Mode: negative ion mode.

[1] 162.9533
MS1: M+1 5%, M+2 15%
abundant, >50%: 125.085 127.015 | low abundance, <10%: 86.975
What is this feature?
Best ion formula, uncertain: C6H3Cl2O-. The selected precursor is its M+2 isotope peak. RT 46.2 min. Collision energy 35.

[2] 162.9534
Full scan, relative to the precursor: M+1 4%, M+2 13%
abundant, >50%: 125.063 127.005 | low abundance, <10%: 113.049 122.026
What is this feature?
Best ion formula, uncertain: C6H3Cl2O-. The selected precursor is its M+2 isotope peak. RT 46.2 min. Collision energy 35.

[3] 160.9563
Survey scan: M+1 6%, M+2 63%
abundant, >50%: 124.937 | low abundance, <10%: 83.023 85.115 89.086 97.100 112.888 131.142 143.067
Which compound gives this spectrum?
Best ion formula, uncertain: C6H3Cl2O-. A better scan would help confirm this. RT 46.2 min. Collision energy 35.

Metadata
Listed for the study as a whole: Jatropha curcas, blank sample
MS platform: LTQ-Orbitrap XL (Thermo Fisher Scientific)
Sample: dev stage: stage 3; tissue: fruit; organism: Jatropha curcas
Title: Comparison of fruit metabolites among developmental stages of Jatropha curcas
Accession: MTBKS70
